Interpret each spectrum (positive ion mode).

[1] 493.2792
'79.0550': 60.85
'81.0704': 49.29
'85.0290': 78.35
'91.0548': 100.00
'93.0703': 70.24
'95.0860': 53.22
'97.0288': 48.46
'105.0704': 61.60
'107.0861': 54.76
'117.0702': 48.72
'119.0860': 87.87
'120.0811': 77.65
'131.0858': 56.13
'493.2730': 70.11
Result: Small ions: 131.0858 C10H11+, 120.0811 C8H10N+, 119.0860 C9H11+, 117.0702 C9H9+, 107.0861 C8H11+, 105.0704 C8H9+, 97.0288 C5H5O2+, 95.0860 C7H11+, 93.0703 C7H9+, 91.0548 C7H7+, 85.0290 C4H5O2+, 81.0704 C6H9+. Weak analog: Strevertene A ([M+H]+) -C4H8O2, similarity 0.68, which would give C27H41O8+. Eluted at 9.8 min.

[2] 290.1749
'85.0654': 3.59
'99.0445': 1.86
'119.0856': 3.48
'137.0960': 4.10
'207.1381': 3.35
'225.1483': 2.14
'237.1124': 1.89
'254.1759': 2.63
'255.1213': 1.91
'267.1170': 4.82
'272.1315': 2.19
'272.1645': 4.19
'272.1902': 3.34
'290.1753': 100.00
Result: Ion formula C17H24NO3+; adduct and structure open. Eluted at 3.1 min.
Annotated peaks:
290.1753 = C17H24NO3+ precursor
272.1645 = C17H22NO2+ (loss of H2O)
225.1483 = C13H21O3+ (loss of C4H3N)
207.1381 = C13H19O2+ (loss of C4H5NO)
137.0960 = C9H13O+ (loss of C8H11NO2)
119.0856 = C9H11+ (loss of C8H13NO3)
99.0445 = C5H7O2+ (loss of C12H17NO)
85.0654 = C5H9O+

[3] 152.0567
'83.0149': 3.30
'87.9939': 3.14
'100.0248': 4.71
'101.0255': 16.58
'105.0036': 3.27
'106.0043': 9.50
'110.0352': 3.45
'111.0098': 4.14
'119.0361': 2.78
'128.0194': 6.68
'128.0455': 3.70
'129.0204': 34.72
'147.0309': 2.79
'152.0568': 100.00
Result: Ion formula C5H6N5O+; adduct and structure open. Eluted at 0.7 min.

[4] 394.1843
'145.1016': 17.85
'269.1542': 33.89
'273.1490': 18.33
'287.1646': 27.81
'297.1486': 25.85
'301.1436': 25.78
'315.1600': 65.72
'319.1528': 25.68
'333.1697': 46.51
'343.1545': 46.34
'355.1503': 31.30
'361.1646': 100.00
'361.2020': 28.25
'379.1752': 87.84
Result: Ion formula probably C20H28NO7+. Eluted at 6.8 min.
Annotated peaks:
333.1697 = C19H25O5+ (loss of CH3NO2)
315.1600 = C19H23O4+ (loss of CH5NO3)
301.1436 = C18H21O4+ (loss of C2H7NO3)
297.1486 = C19H21O3+ (loss of CH7NO4)
287.1646 = C18H23O3+ (loss of C2H5NO4)
273.1490 = C17H21O3+ (loss of C3H7NO4)
269.1542 = C18H21O2+ (loss of C2H7NO5)
145.1016 = C11H13+

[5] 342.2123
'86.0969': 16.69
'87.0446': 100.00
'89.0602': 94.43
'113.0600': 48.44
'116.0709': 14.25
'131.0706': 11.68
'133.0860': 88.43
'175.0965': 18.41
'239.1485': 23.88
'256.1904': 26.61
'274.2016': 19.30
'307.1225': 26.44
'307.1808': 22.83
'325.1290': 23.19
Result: Small ions: 133.0860 C6H13O3+, 131.0706 C6H11O3+, 116.0709 C5H10NO2+, 113.0600 C6H9O2+, 89.0602 C4H9O2+, 87.0446 C4H7O2+, 86.0969 C5H12N+. Candidate ion formulas, none certain: C14H32NO8+ (score 0.40, explains 64%). Eluted at 3.7 min.

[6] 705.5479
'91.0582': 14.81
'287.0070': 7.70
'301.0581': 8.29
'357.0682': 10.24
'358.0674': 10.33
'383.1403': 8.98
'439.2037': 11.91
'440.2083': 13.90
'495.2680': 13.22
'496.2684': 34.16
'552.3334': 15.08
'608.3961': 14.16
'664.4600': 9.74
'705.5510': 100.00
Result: Unknown. Eluted at 12.2 min.

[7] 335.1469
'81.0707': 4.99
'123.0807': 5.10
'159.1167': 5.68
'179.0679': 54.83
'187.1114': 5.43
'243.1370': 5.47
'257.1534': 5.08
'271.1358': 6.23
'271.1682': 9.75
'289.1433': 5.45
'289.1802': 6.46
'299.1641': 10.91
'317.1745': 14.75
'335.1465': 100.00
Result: Ion formula probably C16H24NaO6+. Another ion of the same compound would help confirm this. Eluted at 6.7 min.
Annotated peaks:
335.1465 = C16H24NaO6+ precursor
243.1370 = C14H20NaO2+ (loss of C2H4O4)
187.1114 = C13H15O+ (loss of C3H9NaO5)
179.0679 = C8H12NaO3+ (loss of C8H12O3)
159.1167 = C12H15+ (loss of C4H9NaO6)
123.0807 = C8H11O+
81.0707 = C6H9+

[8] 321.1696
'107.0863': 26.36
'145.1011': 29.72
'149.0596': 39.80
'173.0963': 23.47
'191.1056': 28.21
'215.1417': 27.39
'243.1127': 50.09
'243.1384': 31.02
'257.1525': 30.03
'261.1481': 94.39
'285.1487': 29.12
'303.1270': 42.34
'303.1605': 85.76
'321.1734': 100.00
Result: Neutral losses: H2O to 303.1605, 2 H2O to 285.1487. Small ions: 145.1011 C11H13+, 107.0863 C8H11+. Eluted at 4.9 min.

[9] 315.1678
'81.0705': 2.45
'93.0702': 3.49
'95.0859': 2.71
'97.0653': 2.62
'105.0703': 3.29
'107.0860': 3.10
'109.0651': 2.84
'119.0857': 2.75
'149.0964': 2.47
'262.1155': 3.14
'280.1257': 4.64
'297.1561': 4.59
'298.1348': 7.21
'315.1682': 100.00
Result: Ion formula probably C16H24N2NaO3+. Another ion of the same compound would help confirm this. Eluted at 5.1 min.
Annotated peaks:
315.1682 = C16H24N2NaO3+ precursor
149.0964 = C10H13O+ (loss of C6H11N2NaO2)
119.0857 = C9H11+ (loss of C7H13N2NaO3)
109.0651 = C7H9O+
107.0860 = C8H11+
105.0703 = C8H9+
97.0653 = C6H9O+
95.0859 = C7H11+
93.0702 = C7H9+
81.0705 = C6H9+

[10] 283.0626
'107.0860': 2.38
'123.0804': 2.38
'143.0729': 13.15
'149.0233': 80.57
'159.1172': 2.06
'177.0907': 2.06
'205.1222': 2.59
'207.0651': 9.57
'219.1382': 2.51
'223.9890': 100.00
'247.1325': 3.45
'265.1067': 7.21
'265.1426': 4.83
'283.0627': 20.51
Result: Neutral losses: C3H9N to 223.9890. Small ions: 149.0233 C8H5O3+. Eluted at 5.4 min.

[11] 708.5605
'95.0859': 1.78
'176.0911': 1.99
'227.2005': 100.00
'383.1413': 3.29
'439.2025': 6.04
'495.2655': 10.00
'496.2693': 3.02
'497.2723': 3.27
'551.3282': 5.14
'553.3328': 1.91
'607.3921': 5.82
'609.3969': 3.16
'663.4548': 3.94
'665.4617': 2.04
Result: [M+NH4]+ of C38H74O10; a weak lead is CCCCCCCCCCCC(=O)OCCOCCOCCOCCOCCOCCOCCOC(=O)CCCCCCCCCCC or something close to it. Class: Glycerolipids. Eluted at 12.7 min.
Annotated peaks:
227.2005 = C14H27O2+
Candidates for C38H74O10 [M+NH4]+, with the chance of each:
CCCCCCCCCCCC(=O)OCCOCCOCCOCCOCCOCCOCCOC(=O)CCCCCCCCCCC: 0.66
none of these: 0.34

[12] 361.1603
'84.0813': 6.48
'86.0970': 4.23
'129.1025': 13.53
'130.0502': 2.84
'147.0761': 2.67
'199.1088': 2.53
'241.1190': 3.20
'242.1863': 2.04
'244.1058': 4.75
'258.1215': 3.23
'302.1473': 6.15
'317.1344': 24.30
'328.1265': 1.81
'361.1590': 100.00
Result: Neutral losses: C6H10O5 to 199.1088. Candidate ion formulas, none certain: C15H25N2O8+ (score 0.64, explains 82%). If C15H25N2O8+: peaks explained: 317.1344 C13H21N2O7+, 241.1190 C11H17N2O4+, 199.1088 C9H15N2O3+, 147.0761 C5H11N2O3+, 130.0502 C5H8NO3+, 129.1025 C6H13N2O+, 86.0970 C5H12N+, 84.0813 C5H10N+. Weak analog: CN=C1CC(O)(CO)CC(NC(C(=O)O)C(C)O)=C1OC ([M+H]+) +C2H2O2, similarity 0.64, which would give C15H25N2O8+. Eluted at 0.9 min.

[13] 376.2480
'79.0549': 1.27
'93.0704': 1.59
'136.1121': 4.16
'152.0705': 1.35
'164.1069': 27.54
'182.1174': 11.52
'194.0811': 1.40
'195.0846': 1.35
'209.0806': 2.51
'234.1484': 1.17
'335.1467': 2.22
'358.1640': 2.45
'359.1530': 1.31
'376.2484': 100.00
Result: Ion C22H34NO4+, likely [M+H]+ of C22H33NO4; structure open. Eluted at 5.2 min.
Annotated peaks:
376.2484 = C22H34NO4+ precursor
234.1484 = C14H20NO2+ (loss of C8H14O2)
209.0806 = C11H13O4+ (loss of C11H21N)
194.0811 = C10H12NO3+ (loss of C12H22O)
182.1174 = C10H16NO2+ (loss of C12H18O2)
164.1069 = C10H14NO+
152.0705 = C8H10NO2+
136.1121 = C9H14N+
93.0704 = C7H9+
79.0549 = C6H7+

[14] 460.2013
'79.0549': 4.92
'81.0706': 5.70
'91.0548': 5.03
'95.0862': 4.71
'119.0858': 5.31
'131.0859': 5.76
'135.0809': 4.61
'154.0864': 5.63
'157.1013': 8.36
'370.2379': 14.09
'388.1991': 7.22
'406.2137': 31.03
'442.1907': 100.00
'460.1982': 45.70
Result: Ion formula probably C23H36Cl2NO4+. Eluted at 7.3 min.
Annotated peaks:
460.1982 = C23H36Cl2NO4+ precursor
442.1907 = C23H34Cl2NO3+ (loss of H2O)
157.1013 = C12H13+
154.0864 = C8H12NO2+
135.0809 = C9H11O+
131.0859 = C10H11+
119.0858 = C9H11+
95.0862 = C7H11+
91.0548 = C7H7+
81.0706 = C6H9+
79.0549 = C6H7+

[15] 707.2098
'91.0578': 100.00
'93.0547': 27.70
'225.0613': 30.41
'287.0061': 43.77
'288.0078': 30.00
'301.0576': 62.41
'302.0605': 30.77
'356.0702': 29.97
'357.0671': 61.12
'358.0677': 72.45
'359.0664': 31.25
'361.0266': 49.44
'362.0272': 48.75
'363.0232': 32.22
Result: Small ions: 93.0547 C3H9O3+. Eluted at 11.9 min.

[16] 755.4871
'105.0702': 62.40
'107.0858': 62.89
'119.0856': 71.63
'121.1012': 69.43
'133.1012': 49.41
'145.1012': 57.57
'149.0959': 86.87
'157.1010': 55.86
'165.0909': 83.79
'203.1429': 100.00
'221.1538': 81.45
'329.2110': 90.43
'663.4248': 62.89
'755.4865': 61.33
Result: Candidate ion formulas, none certain: C48H67O7+ (score 0.72, explains 96%); C41H72O10P+ (score 0.11, explains 96%). If right, neutral C48H66O7, [M+H]+. If C48H67O7+: main product ions: 663.4248 C41H59O7+, 329.2110 C21H29O3+, 221.1538 C14H21O2+, 203.1429 C14H19O+, 165.0909 C10H13O2+, 157.1010 C12H13+, 149.0959 C10H13O+, 145.1012 C11H13+, 133.1012 C10H13+, 121.1012 C9H13+, 119.0856 C9H11+, 107.0858 C8H11+, 105.0702 C8H9+. Eluted at 10.5 min.

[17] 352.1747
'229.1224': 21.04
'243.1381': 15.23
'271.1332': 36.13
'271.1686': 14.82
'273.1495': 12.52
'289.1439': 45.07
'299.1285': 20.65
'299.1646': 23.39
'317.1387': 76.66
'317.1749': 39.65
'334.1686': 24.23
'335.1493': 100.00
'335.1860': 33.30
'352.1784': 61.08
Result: Neutral losses: NH3 to 335.1493, H2O + NH3 to 317.1387. Candidate ion formulas, none certain: C18H26NO6+ (score 0.85, explains 73%). If C18H26NO6+: peaks explained: 335.1493 C18H23O6+, 317.1387 C18H21O5+, 299.1285 C18H19O4+, 289.1439 C17H21O4+, 273.1495 C17H21O3+, 271.1332 C17H19O3+, 243.1381 C16H19O2+, 229.1224 C15H17O2+. Eluted at 5.9 min.

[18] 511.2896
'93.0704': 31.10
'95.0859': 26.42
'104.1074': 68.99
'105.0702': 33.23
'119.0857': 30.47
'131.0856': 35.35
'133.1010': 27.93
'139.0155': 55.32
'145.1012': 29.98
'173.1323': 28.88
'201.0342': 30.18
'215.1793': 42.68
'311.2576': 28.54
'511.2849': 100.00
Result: Small ions: 173.1323 C13H17+, 145.1012 C11H13+, 133.1010 C10H13+, 131.0856 C10H11+, 119.0857 C9H11+, 105.0702 C8H9+, 104.1074 C5H14NO+, 95.0859 C7H11+, 93.0704 C7H9+. Eluted at 9.7 min.

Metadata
Source given for the study: environmental samples
Acquired on: Q Exactive
Preparation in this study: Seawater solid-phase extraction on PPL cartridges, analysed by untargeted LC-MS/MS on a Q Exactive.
Extract: PPL solid-phase extraction
Material: coastal sea water DOM
Data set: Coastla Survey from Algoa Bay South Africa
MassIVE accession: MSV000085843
